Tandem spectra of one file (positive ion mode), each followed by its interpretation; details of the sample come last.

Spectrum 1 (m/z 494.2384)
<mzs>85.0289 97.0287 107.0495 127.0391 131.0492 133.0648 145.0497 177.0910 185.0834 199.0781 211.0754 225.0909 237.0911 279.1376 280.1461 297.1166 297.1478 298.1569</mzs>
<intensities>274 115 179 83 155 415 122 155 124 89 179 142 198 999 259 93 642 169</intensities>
<annotation>"C4H5O2+" "C5H5O2+" "C7H7O+" "C6H7O3+" "C9H7O+" "C9H9O+" "C6H9O4+" "C11H13O2+" "C12H11NO+•" "" "C14H11O2+" "C15H13O2+" "C16H13O2+" "" "C19H20O2+•" "" "C19H21O3+" "C19H22O3+•"</annotation>
Annotation: Likely formula C25H32O9 ([M+NH4]+, ion C25H36NO9+). Retention time: 2.2 min.

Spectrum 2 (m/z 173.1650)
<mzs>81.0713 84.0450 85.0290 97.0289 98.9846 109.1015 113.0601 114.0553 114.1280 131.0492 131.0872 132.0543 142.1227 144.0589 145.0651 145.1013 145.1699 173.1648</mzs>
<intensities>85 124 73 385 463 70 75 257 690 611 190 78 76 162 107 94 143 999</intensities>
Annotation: The ion is C9H21N2O+. May be an in-source fragment. Retention time: 2.2 min.

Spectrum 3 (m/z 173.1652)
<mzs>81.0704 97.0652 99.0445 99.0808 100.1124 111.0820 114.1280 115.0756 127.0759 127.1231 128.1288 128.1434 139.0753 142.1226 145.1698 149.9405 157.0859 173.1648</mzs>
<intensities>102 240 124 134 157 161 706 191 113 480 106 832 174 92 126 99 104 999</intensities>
<annotation>"C6H9+ loss of C3H12N2O" "" "" "C6H11O+ loss of C3H10N2" "C6H14N+ loss of C3H7NO" "" "C7H16N+ loss of C2H5NO" "" "" "C7H15N2+ loss of C2H6O" "" "C8H18N+ loss of CH3NO" "" "C8H16NO+ loss of CH5N" "C8H21N2+ loss of CO" "" "" "C9H21N2O+ (precursor)"</annotation>
Annotation: Likely formula C9H20N2O ([M+H]+, ion C9H21N2O+). Retention time: 0.6 min.

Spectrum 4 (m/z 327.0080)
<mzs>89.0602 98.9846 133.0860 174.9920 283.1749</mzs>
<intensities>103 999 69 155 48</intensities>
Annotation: The ion is C9H19Cl3O4P+. Retention time: 2.0 min.

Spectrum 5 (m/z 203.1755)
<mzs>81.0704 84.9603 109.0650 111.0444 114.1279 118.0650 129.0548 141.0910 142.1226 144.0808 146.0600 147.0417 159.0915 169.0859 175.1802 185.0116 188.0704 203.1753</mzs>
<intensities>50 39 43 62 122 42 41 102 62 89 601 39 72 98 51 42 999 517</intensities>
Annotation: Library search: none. No formula scored well. Small ions: 142.1226 C8H16NO+, 114.1279 C7H16N+, 81.0704 C6H9+. Retention time: 0.9 min.

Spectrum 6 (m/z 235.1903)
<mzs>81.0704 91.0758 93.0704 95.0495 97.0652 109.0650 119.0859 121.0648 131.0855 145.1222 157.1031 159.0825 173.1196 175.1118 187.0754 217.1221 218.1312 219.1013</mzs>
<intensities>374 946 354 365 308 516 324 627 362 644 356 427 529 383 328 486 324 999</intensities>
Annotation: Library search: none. No formula scored well. Small ions: 91.0758 C4H11O2+. Retention time: 2.5 min.

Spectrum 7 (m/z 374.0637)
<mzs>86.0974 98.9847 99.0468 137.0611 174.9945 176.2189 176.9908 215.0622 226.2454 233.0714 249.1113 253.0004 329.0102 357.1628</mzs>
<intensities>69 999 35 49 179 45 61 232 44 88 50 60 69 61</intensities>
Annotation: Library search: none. Formula candidates: C15H17ClNO8+ 0.09. Retention time: 0.7 min.

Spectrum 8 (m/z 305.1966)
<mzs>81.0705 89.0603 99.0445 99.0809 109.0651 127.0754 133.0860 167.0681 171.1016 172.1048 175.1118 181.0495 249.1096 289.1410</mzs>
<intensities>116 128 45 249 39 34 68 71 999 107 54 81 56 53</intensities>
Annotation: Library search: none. Formula candidates: C15H29O6+ 0.34. Small ions: 133.0860 C6H13O3+, 99.0809 C6H11O+, 89.0603 C4H9O2+, 81.0705 C6H9+. Retention time: 2.5 min.

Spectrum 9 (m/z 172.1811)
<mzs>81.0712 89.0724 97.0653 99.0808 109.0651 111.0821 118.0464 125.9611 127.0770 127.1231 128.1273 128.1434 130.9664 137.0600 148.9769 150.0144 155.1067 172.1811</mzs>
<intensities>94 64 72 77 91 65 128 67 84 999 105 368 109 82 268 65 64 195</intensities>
<annotation>"" "" "" "" "" "" "" "" "" "C7H15N2+ loss of C2H7N" "" "C8H18N+ loss of CH4N2" "" "" "" "" "" "C9H22N3+ (precursor)"</annotation>
Annotation: Best ion formula, uncertain: C9H22N3+. Retention time: 0.7 min.

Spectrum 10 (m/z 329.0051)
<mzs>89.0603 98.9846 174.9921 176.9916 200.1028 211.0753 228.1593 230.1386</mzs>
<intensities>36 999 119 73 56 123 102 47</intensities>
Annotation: Best ion formula, uncertain: C9H19Cl3O4P+. The selected precursor is its M+2 isotope peak. Retention time: 1.9 min.

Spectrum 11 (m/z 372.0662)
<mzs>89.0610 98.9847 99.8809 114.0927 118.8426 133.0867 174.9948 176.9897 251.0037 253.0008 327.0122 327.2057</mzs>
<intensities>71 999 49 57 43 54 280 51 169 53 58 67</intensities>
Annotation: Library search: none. Formula candidates: C15H19NO6PS+ 0.30. Small ions: 133.0867 C6H13O3+. Retention time: 1.1 min.

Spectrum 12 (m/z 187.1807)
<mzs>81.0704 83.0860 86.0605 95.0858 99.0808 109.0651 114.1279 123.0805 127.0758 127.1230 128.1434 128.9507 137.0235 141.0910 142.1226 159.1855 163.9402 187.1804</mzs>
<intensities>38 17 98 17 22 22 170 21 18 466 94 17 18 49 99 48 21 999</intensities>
<annotation>"C6H9+" "" "C4H8NO+" "" "C6H11O+ loss of C4H12N2" "" "C7H16N+ loss of C3H7NO" "" "" "C7H15N2+ loss of C3H8O" "C8H18N+ loss of C2H5NO" "" "" "" "C8H16NO+ loss of C2H7N" "C9H23N2+ loss of CO" "" "C10H23N2O+ (precursor)"</annotation>
Annotation: Likely formula C10H22N2O ([M+H]+, ion C10H23N2O+). Retention time: 0.7 min.

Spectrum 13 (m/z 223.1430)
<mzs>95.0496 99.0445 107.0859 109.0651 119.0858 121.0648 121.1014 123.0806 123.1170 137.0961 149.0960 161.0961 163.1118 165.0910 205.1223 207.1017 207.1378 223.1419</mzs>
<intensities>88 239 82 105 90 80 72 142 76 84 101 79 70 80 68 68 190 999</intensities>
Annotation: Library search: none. No formula scored well. Small ions: 163.1118 C11H15O+, 137.0961 C9H13O+, 123.1170 C9H15+, 123.0806 C8H11O+, 121.1014 C9H13+, 121.0648 C8H9O+, 119.0858 C9H11+, 109.0651 C7H9O+, 107.0859 C8H11+, 99.0445 C5H7O2+, 95.0496 C6H7O+. Retention time: 2.2 min.

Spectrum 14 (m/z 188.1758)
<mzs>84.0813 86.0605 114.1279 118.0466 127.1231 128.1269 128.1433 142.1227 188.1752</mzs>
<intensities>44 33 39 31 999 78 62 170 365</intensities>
<annotation>"C5H10N+" "" "" "" "C7H15N2+ loss of C2H7NO" "" "C8H18N+ loss of CH4N2O" "C8H16NO+ loss of CH6N2" "C9H22N3O+ (precursor)"</annotation>
Annotation: Best ion formula, uncertain: C9H22N3O+. Retention time: 0.8 min.

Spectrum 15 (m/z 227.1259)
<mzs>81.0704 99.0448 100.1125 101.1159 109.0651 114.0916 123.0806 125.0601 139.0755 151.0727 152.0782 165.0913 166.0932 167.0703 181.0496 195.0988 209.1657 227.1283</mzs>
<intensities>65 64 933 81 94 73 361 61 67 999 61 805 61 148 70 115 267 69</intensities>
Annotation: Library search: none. No formula scored well. Losses from the precursor: CH4O to 195.0988. Retention time: 1.3 min.

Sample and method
Listed for the study as a whole: Homo sapiens, environmental samples
Instrument: Orbitrap (Q-Exactive)
Study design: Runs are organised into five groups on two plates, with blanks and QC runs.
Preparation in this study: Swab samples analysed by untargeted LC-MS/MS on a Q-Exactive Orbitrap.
Sample metadata: material: swab
